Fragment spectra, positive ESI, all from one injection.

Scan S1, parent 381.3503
57.068 ... 0.26 / 69.068 ... 0.21 / 81.069 ... 0.24 (C6H9+) / 83.085 ... 0.21 (C6H11+) / 95.085 ... 0.31 (C7H11+) / 97.101 ... 0.30 (C7H13+) / 135.117 ... 0.20 (C10H15+) / 338.341 ... 0.30 / 340.357 ... 1.00 / 341.360 ... 0.24
Tentative composition C28H45+. The call may need more than this one scan. Confidence 0.55. tR 11.1 min.

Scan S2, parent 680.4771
495.265 ... 0.32 (C30H40O4P+) / 496.269 ... 0.09 / 551.328 ... 0.84 (C34H48O4P+) / 552.332 ... 0.27 / 553.335 ... 0.05 / 607.391 ... 1.00 (C38H56O4P+) / 608.395 ... 0.38 / 609.397 ... 0.08 / 663.455 ... 0.47 (C42H64O4P+) / 664.458 ... 0.18
[M+NH4]+ of C42H63O4P, probably Tris(2,4-di-tert-butylphenyl)phosphate, CC(C)(C)c1ccc(OP(=O)(Oc2ccc(C(C)(C)C)cc2C(C)(C)C)Oc2ccc(C(C)(C)C)cc2C(C)(C)C)c(C(C)(C)C)c1. Likely class: Organic phosphoric acids and derivatives. Confidence 0.80. tR 11.9 min.
Candidates for C42H63O4P [M+NH4]+, with the chance of each: Tris(2,4-di-tert-butylphenyl)phosphate, CC(C)(C)c1ccc(OP(=O)(Oc2ccc(C(C)(C)C)cc2C(C)(C)C)Oc2ccc(C(C)(C)C)cc2C(C)(C)C)c(C(C)(C)C)c1, p=80%; not listed, p=20%

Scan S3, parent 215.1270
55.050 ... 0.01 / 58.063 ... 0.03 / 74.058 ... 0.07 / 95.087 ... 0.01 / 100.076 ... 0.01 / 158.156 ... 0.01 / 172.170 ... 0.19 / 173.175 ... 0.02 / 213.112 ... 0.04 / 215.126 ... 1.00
Tentative composition C11H19O4+. The call may need more than this one scan. tR 11.8 min.

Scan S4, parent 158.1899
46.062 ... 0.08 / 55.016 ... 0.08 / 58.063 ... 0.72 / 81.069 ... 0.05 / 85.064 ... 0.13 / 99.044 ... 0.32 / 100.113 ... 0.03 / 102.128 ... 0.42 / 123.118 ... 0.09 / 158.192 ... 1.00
Ion formula C10H24N+; adduct and structure open. tR 13.1 min.

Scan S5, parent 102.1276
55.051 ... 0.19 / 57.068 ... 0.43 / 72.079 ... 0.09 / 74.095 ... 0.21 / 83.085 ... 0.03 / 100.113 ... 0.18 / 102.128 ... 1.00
Ion formula C6H16N+; adduct and structure open. A better scan would help confirm this. tR 13.2 min.

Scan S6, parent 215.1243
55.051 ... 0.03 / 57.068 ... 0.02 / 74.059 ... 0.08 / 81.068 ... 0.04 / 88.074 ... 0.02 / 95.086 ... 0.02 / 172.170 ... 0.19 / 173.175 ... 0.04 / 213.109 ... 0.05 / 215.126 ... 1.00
Tentative composition C9H20NaO4+. tR 11.7 min.

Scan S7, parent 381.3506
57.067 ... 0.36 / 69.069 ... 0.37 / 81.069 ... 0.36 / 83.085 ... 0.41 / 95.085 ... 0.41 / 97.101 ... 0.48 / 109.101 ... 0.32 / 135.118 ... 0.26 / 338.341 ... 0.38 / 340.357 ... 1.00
Fragments with one fitting formula: 135.118 C10H15+, 109.101 C8H13+, 97.101 C7H13+, 83.085 C6H11+. tR 11.2 min.

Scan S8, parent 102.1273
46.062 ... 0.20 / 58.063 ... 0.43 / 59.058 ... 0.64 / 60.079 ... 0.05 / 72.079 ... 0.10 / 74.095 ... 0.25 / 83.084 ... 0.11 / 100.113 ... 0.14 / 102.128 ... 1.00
Ion formula C6H16N+; adduct and structure open. A better scan would help confirm this. Much of the strong signal is not assigned to this ion. tR 12.4 min.

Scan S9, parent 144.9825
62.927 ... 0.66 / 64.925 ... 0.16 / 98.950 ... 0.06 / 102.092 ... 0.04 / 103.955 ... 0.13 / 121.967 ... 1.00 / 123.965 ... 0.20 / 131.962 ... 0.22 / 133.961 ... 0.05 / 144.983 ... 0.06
Likely inorganic or metal-containing ion. Confidence 0.80. tR 11.7 min.

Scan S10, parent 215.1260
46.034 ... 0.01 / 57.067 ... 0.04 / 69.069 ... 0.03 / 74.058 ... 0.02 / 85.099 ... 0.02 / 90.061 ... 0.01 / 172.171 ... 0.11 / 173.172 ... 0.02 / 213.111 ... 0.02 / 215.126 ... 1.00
Precursor loses C6H10O4 to 69.069. Fragments with one fitting formula: 69.069 C5H9+. tR 11.8 min.

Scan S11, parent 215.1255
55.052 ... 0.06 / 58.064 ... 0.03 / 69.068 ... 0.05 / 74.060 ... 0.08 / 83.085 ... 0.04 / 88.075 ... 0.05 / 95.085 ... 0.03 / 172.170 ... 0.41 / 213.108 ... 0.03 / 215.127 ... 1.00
Precursor loses C6H10O4 to 69.068. Fragments with one fitting formula: 95.085 C7H11+, 83.085 C6H11+. tR 11.3 min.

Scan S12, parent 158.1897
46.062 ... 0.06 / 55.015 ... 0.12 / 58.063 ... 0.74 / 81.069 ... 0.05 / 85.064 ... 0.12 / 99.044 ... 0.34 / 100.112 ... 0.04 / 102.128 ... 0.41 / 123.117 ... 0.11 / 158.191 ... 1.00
Ion formula C10H24N+; adduct and structure open. Much of the strong signal is not assigned to this ion. tR 12.3 min.

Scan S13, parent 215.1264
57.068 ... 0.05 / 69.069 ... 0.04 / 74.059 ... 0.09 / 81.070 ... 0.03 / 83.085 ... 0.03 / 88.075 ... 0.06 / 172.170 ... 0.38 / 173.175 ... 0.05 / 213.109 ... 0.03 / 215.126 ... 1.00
Tentative composition C11H19O4+. The call may need more than this one scan. tR 11.4 min.

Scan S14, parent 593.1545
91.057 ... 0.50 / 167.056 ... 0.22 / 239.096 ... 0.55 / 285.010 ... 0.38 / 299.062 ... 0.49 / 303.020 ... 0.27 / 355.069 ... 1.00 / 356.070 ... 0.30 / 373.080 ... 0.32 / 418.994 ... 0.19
Likely siloxane background ion. Confidence 0.95. tR 11.6 min.

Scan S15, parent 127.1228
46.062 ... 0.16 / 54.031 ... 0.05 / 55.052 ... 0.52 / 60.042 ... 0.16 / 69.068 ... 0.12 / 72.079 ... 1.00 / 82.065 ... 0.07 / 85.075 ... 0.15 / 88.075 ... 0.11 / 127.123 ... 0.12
Tentative composition C7H15N2+. A better scan would help confirm this. tR 11.7 min.

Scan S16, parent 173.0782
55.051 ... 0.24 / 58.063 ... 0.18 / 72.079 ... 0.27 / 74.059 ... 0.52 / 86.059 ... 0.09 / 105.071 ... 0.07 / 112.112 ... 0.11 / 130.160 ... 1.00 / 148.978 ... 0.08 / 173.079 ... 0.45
Not annotated. tR 13.3 min.

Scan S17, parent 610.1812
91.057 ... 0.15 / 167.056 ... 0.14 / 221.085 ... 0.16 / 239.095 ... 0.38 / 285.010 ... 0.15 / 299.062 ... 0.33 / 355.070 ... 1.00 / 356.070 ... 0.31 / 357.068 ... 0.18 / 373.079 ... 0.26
Likely siloxane background ion. Confidence 0.95. tR 11.6 min.

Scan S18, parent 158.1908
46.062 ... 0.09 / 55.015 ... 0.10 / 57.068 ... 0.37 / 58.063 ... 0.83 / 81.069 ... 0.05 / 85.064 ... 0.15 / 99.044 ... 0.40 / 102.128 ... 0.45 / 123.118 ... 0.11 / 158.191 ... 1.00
Ion formula C10H24N+; adduct and structure open. Much of the strong signal is not assigned to this ion. tR 12.4 min.

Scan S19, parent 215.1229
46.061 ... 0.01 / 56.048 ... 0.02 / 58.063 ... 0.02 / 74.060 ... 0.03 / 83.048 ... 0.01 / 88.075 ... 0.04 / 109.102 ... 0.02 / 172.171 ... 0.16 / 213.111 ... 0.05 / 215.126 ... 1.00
Fragments with one fitting formula: 109.102 C8H13+, 74.060 C3H8NO+. tR 11.8 min.

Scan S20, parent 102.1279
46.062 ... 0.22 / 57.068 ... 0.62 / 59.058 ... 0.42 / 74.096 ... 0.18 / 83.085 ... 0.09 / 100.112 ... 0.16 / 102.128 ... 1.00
Ion formula C6H16N+; adduct and structure open. A better scan would help confirm this. tR 12.8 min.

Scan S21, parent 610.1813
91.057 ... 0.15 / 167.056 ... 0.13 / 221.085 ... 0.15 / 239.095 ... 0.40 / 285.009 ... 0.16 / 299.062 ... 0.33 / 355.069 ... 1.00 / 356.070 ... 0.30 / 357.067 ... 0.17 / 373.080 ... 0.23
Likely siloxane background ion. Confidence 0.95. tR 11.6 min.

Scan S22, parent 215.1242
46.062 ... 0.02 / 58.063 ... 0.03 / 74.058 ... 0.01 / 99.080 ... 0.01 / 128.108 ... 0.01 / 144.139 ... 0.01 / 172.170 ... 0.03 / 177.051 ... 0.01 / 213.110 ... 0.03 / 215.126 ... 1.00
No annotation. tR 13.0 min.

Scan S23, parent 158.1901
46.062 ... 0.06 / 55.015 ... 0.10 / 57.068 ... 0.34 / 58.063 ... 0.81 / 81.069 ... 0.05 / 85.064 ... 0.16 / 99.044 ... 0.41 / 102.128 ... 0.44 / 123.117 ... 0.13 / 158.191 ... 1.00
Ion formula C10H24N+; adduct and structure open. tR 12.2 min.

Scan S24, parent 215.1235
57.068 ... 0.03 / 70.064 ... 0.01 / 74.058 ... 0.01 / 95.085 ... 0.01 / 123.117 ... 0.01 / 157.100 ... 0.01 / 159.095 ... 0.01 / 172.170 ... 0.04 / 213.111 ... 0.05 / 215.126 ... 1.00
No confident match or formula. tR 13.1 min.

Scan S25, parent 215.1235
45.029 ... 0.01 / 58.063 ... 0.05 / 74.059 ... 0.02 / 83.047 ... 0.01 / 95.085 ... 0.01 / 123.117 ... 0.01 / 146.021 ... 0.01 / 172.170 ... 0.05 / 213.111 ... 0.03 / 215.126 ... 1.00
Fragments with one fitting formula: 123.117 C9H15+. tR 13.0 min.

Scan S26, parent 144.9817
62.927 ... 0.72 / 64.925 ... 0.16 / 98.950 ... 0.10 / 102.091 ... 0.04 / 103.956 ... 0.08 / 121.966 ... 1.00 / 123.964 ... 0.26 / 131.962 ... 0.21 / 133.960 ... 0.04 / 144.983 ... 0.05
Likely inorganic or metal-containing ion. Confidence 0.80. tR 11.7 min.

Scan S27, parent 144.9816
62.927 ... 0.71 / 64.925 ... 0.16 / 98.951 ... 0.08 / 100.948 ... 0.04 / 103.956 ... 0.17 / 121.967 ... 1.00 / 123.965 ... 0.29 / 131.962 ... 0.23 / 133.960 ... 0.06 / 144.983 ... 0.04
Likely inorganic or metal-containing ion. Confidence 0.80. tR 11.7 min.

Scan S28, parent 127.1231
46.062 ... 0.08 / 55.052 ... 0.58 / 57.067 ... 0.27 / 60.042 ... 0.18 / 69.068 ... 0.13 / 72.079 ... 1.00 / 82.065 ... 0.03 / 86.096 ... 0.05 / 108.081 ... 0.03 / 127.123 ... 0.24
Tentative composition C7H15N2+. A better scan would help confirm this. tR 13.0 min.

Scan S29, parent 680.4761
495.266 ... 0.31 (C30H40O4P+) / 496.269 ... 0.09 / 551.328 ... 0.83 (C34H48O4P+) / 552.332 ... 0.27 / 553.336 ... 0.05 / 607.392 ... 1.00 (C38H56O4P+) / 608.395 ... 0.37 / 609.398 ... 0.09 / 663.456 ... 0.44 (C42H64O4P+) / 664.458 ... 0.18
[M+NH4]+ of C42H63O4P, probably Tris(2,4-di-tert-butylphenyl)phosphate, CC(C)(C)c1ccc(OP(=O)(Oc2ccc(C(C)(C)C)cc2C(C)(C)C)Oc2ccc(C(C)(C)C)cc2C(C)(C)C)c(C(C)(C)C)c1. Likely class: Organic phosphoric acids and derivatives. Confidence 0.80. tR 11.9 min.
Candidates for C42H63O4P [M+NH4]+, with the chance of each: Tris(2,4-di-tert-butylphenyl)phosphate, CC(C)(C)c1ccc(OP(=O)(Oc2ccc(C(C)(C)C)cc2C(C)(C)C)Oc2ccc(C(C)(C)C)cc2C(C)(C)C)c(C(C)(C)C)c1, p=80%; not listed, p=20%

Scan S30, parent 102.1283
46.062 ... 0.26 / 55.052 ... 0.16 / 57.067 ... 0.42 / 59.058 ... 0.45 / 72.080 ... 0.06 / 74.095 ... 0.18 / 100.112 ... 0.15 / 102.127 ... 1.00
Fragments with one fitting formula: 100.112 C6H14N+, 74.095 C4H12N+, 72.080 C4H10N+. tR 13.2 min.

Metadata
Species: Taonia atomaria
Mass spectrometer: LCMS-qTOF
Study design: Surface metabolites of the brown alga Taonia atomaria were extracted by a brief methanol dip as part of the EMBRC-France EMPREINTES project.
Preparation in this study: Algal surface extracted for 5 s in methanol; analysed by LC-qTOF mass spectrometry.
This injection: extract: methanol, 5 s surface dip; material: algal surface extract
Data set: Taonia atomaria EMPREINTES project
